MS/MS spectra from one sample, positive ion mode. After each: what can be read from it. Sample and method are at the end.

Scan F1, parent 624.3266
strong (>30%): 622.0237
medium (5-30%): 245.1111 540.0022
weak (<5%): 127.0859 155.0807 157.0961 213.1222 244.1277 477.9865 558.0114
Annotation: Best ion formula, uncertain: C28H50NO14+. This spectrum alone may not be enough to confirm it. Much of the strong signal is not assigned to this ion. Retention 152 s.

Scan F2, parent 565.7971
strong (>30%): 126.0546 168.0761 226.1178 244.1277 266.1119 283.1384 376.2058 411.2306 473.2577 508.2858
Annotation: No annotation. Retention 150 s.

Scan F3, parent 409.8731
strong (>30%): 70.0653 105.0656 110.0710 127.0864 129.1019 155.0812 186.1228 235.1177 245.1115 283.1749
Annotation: By mass alone: 110.0710 C5H8N3+, 105.0656 C3H9N2O2+, 70.0653 C4H8N+. Often a marker: 110.0710 (histidine immonium), 70.0653 (proline immonium); isomers are possible. Retention 149 s.

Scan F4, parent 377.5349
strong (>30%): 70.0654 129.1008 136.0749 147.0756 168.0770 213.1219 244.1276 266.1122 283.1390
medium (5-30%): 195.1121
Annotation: By mass alone: 168.0770 C7H10N3O2+, 70.0654 C4H8N+. Often a marker: 70.0654 (proline immonium); isomers are possible. Retention 148 s.

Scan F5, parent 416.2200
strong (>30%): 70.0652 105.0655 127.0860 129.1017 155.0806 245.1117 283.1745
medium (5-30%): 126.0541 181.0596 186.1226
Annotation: By mass alone: 70.0652 C4H8N+. Often a marker: 70.0652 (proline immonium); isomers are possible. Retention 151 s.

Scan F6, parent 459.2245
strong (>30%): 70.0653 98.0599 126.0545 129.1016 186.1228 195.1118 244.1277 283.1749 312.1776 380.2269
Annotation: Best ion formula, uncertain: C23H31N4O6+. This spectrum alone may not be enough to confirm it. Retention 150 s.

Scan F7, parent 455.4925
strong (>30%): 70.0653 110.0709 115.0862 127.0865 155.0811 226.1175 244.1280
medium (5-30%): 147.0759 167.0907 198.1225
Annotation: By mass alone: 110.0709 C5H8N3+, 70.0653 C4H8N+. Often a marker: 110.0709 (histidine immonium), 70.0653 (proline immonium); isomers are possible. Retention 148 s.

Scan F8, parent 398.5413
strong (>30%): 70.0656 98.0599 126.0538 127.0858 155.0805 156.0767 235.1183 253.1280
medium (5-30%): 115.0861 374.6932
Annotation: By mass alone: 156.0767 C6H10N3O2+, 70.0656 C4H8N+. Often a marker: 70.0656 (proline immonium); isomers are possible. Retention 151 s.

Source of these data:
Organism or sample type: Homo sapiens
MS platform: maXis
Time: time point 7
Material: saliva
Extract: methanol
Title: SEED - Saliva Metabolomics
